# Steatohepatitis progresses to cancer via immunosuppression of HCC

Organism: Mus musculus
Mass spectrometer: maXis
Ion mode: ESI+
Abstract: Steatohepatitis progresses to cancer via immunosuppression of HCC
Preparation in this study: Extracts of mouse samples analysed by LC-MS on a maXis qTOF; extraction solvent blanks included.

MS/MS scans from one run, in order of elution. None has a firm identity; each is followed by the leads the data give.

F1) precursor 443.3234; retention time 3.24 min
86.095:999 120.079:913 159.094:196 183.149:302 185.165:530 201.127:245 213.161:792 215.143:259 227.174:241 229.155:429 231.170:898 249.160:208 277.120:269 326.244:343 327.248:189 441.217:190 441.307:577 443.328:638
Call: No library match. No formula scored well.

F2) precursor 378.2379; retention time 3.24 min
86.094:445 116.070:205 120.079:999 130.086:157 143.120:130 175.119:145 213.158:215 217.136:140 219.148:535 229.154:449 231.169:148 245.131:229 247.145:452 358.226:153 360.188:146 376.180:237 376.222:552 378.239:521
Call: The ion is C20H32N3O4+. This scan alone may not settle the call.

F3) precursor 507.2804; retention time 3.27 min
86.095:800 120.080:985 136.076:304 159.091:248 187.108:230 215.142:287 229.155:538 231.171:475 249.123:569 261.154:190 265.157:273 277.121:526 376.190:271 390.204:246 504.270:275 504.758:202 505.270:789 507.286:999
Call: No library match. No formula scored well. Small ions: 159.091 C10H11N2+, 120.080 C8H10N+. Often a marker: 159.091 (tryptophan immonium), 120.080 (phenylalanine immonium); isomers are possible.

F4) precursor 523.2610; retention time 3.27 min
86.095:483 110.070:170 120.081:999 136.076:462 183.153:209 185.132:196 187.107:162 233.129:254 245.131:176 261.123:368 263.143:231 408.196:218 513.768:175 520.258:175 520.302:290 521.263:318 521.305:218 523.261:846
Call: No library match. No formula scored well. Small ions: 136.076 C8H10NO+, 120.081 C8H10N+. Often a marker: 136.076 (tyrosine immonium), 120.081 (phenylalanine immonium); isomers are possible.

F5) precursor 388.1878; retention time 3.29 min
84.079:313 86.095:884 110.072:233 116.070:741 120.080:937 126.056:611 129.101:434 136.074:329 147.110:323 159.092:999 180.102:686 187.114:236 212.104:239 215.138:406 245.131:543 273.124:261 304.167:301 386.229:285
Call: Ion C20H26N3O5+, likely [M+H]+ of C20H25N3O5; structure open. This scan alone may not settle the call. (p = 0.76).
Peak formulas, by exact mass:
- 110.072: C5H8N3+
- 116.070: C5H10NO2+
- 120.080: C8H10N+
- 159.092: C10H11N2+
- 180.102: C10H14NO2+
- 212.104: C11H16O4+•
- 215.138: C10H19N2O3+ loss of C10H7NO2
- 273.124: C18H15N3+•
- 304.167: C18H24O4+•

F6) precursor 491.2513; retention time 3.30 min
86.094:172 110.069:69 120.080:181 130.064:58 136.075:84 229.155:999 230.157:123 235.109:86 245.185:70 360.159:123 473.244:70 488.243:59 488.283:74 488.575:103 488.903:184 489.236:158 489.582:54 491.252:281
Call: Ion C24H35N4O7+, likely [M+H]+ of C24H34N4O7; structure open. This scan alone may not settle the call. (p = 0.82).
Peak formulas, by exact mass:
- 120.080: C8H10N+
- 130.064: C9H8N+
- 136.075: C8H10NO+
- 229.155: C11H21N2O3+
- 245.185: C12H25N2O3+
- 360.159: C23H22NO3+ loss of CH13N3O4
- 491.252: precursor
Candidates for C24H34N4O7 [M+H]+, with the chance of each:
- CCC(C)C(NC(=O)C1CCCN1C(=O)C(Cc1ccccc1)NC(=O)C(N)CC(=O)O)C(=O)O (in silico) (12%)
- CC(C)CC(NC(=O)C1CCCN1C(=O)C(Cc1ccccc1)NC(=O)C(N)CC(=O)O)C(=O)O (in silico) (5%)
- something else (83%)

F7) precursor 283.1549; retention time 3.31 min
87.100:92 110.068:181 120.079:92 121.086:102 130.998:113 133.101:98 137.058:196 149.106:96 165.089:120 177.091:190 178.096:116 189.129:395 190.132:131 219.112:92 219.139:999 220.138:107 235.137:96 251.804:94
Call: Tentative composition C15H23O5+. (p = 0.80).
Peak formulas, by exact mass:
- 121.086: C5H13O3+ loss of C10H10O2
- 130.998: C4H3O5+ loss of C11H20
- 133.101: C10H13+ loss of C5H10O5
- 177.091: C11H13O2+ loss of C4H10O3
- 219.139: C14H19O2+ loss of CH2O2 + H2O

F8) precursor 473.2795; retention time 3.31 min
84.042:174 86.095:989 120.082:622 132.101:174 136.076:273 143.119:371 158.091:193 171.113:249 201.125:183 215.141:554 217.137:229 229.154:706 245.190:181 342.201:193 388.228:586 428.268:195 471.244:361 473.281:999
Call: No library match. No formula scored well. Small ions: 171.113 C8H15N2O2+, 136.076 C8H10NO+. Often a marker: 136.076 (tyrosine immonium); isomers are possible.

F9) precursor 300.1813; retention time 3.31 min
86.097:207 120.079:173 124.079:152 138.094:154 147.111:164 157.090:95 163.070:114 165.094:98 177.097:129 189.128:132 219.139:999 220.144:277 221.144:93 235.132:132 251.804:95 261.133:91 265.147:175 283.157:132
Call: The ion is C15H26NO5+.

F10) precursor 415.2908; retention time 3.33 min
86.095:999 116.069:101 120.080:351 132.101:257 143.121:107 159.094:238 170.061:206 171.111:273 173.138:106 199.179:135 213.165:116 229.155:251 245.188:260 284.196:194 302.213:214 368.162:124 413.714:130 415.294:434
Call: Tentative composition C20H39N4O5+. This scan alone may not settle the call.

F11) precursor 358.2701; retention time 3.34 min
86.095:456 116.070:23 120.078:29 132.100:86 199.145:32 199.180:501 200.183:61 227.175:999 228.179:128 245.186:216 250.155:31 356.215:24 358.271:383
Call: Ion C18H36N3O4+, likely [M+H]+ of C18H35N3O4; structure open. (p = 0.94).
Peak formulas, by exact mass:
- 199.180: C11H23N2O+ loss of C7H13NO3
- 227.175: C12H23N2O2+ loss of C6H13NO2
- 245.186: C12H25N2O3+ loss of C6H11NO
- 358.271: precursor
Candidates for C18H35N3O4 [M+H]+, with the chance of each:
- Leu-leu-leu, CC(C)CC(N)C(=O)NC(CC(C)C)C(=O)NC(CC(C)C)C(=O)O (15%)
- Ile-Ile-Ile, CCC(C)C(N)C(=O)NC(C(=O)NC(C(=O)O)C(C)CC)C(C)CC (4%)
- something else (81%)

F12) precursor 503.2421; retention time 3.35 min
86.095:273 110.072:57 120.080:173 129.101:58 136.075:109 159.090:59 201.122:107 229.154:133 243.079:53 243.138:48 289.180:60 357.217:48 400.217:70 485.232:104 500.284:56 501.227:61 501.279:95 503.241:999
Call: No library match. No formula scored well. Small ions: 136.075 C8H10NO+. Often a marker: 136.075 (tyrosine immonium); isomers are possible.

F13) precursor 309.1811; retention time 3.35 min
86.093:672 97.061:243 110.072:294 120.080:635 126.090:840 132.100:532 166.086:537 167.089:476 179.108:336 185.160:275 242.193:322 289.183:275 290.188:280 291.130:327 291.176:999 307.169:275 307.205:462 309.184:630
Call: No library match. No formula scored well. Small ions: 166.086 C9H12NO2+, 120.080 C8H10N+. Often a marker: 120.080 (phenylalanine immonium); isomers are possible.

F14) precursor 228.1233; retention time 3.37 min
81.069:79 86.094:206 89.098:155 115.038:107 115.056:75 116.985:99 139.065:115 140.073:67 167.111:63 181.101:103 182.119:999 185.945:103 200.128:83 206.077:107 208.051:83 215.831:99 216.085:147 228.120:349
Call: Tentative composition C11H18NO4+.

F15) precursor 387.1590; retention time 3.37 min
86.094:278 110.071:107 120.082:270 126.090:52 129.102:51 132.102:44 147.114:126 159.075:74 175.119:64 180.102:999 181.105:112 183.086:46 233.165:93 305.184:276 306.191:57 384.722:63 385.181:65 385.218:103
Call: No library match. No formula scored well. Small ions: 129.102 C6H13N2O+, 110.071 C5H8N3+.

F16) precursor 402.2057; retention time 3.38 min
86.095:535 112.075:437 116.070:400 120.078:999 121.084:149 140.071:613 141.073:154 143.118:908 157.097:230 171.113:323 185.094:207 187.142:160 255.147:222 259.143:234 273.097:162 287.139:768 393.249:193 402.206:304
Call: Ion C21H28N3O5+, likely [M+H]+ of C21H27N3O5; structure open. (p = 0.78).
Peak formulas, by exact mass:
- 86.095: C5H12N+
- 112.075: C6H10NO+
- 116.070: C5H10NO2+
- 143.118: C7H15N2O+
- 157.097: C7H13N2O2+
- 171.113: C8H15N2O2+
- 185.094: C11H11N3+•
- 255.147: C13H21NO4+•
- 259.143: C15H19N2O2+ loss of C6H9NO3
- 287.139: C16H19N2O3+ loss of C5H9NO2
Candidates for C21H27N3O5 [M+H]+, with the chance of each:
- CC(=O)N1CCCC1C(=O)NC(Cc1ccccc1)C(=O)N1CCCC1C(=O)O (in silico) (22%)
- something else (78%)

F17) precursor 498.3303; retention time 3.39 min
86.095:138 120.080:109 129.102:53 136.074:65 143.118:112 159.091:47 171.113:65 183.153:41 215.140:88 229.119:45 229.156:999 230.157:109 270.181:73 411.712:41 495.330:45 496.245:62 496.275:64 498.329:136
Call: Ion C24H44N5O6+, likely [M+H]+ of C24H43N5O6; structure open. (p = 0.88).
Peak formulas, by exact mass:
- 120.080: C8H10N+
- 129.102: C6H13N2O+
- 143.118: C7H15N2O+
- 159.091: C10H11N2+
- 171.113: C8H15N2O2+
- 215.140: C10H19N2O3+
- 229.156: C14H19N3+•
- 270.181: C13H24N3O3+
- 498.329: precursor

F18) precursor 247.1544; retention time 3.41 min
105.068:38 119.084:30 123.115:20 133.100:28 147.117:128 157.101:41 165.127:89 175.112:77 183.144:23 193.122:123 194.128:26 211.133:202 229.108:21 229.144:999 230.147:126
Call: Tentative composition C12H23O5+. This scan alone may not settle the call.

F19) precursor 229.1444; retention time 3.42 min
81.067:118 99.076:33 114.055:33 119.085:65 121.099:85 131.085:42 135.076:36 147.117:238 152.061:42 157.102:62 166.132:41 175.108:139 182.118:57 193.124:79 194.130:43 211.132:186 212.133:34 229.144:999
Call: The ion is C12H21O4+.

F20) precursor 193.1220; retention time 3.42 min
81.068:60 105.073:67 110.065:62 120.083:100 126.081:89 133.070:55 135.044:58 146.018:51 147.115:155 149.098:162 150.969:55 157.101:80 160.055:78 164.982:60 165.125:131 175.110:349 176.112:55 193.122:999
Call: The ion is C12H17O2+. This scan alone may not settle the call.

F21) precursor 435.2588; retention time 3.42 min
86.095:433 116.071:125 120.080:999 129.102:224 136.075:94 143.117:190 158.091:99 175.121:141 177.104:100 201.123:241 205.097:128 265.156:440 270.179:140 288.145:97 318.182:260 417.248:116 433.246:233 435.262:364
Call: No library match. No formula scored well. Small ions: 129.102 C6H13N2O+, 120.080 C8H10N+, 116.071 C5H10NO2+. Often a marker: 120.080 (phenylalanine immonium); isomers are possible.

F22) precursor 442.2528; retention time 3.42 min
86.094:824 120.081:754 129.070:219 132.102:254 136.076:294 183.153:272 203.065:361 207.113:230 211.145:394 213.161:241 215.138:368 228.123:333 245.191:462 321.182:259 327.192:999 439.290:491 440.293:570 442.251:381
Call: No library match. No formula scored well. Small ions: 132.102 C6H14NO2+, 129.070 C10H9+.

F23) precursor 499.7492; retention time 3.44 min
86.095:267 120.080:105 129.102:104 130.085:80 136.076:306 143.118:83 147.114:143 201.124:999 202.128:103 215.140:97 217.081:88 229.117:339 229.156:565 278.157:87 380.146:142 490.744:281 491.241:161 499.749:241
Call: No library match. No formula scored well. Small ions: 143.118 C7H15N2O+, 136.076 C8H10NO+, 120.080 C8H10N+. Often a marker: 136.076 (tyrosine immonium); isomers are possible.

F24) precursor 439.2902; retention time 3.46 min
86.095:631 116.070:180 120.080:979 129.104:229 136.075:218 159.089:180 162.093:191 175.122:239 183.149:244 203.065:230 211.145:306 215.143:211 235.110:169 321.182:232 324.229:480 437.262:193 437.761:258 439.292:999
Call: Tentative composition C22H39N4O5+. This scan alone may not settle the call. (p = 0.72).
Peak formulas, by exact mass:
- 116.070: C5H10NO2+
- 120.080: C8H10N+
- 136.075: C8H10NO+
- 175.122: C11H15N2+
- 183.149: C10H19N2O+
- 203.065: C7H11N2O5+
- 215.143: C15H19O+
- 235.110: C15H13N3+•
- 321.182: C20H23N3O+•
- 439.292: precursor

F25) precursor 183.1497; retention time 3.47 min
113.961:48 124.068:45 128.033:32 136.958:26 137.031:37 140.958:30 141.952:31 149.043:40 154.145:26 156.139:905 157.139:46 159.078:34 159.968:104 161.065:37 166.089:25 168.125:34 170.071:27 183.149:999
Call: The ion is C10H19N2O+. This scan alone may not settle the call.
